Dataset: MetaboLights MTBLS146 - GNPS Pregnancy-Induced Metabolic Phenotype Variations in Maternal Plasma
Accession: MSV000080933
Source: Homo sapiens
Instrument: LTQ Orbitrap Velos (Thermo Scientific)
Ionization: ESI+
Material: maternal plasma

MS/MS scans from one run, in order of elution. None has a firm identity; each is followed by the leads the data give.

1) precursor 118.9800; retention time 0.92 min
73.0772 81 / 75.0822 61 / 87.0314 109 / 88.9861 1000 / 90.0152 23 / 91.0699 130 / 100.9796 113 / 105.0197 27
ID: Reads as inorganic or metal-containing ion. Confidence 0.80.

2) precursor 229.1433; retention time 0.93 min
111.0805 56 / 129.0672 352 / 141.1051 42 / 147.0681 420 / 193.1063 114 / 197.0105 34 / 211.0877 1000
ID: Best ion formula, uncertain: C12H21O4+. A better scan would help confirm this. Much of the strong signal is not assigned to this ion.

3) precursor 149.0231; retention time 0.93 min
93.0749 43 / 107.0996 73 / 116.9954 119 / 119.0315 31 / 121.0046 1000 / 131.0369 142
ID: Best ion formula, uncertain: C8H5O3+. A better scan would help confirm this. Much of the strong signal is not assigned to this ion.

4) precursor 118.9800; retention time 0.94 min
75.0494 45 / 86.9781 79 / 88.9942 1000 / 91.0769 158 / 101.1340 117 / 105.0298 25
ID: Reads as inorganic or metal-containing ion. A better scan would help confirm this. Confidence 0.78.

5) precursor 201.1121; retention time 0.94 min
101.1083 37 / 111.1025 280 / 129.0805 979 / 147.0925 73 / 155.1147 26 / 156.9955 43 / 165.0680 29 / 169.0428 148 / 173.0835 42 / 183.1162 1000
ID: Best ion formula, uncertain: C10H17O4+. A better scan would help confirm this. Much of the strong signal is not assigned to this ion.

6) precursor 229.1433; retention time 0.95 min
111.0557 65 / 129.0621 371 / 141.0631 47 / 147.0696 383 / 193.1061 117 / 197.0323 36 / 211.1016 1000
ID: Best ion formula, uncertain: C12H21O4+. A better scan would help confirm this. Much of the strong signal is not assigned to this ion.

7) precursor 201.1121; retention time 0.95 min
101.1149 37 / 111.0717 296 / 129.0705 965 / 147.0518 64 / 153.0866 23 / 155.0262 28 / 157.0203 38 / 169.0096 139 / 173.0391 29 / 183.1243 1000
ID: Best ion formula, uncertain: C10H17O4+. A better scan would help confirm this. Much of the strong signal is not assigned to this ion.

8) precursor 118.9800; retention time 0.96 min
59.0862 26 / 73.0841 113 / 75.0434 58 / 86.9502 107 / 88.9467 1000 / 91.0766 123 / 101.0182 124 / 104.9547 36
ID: Reads as inorganic or metal-containing ion. A better scan would help confirm this. Confidence 0.78.
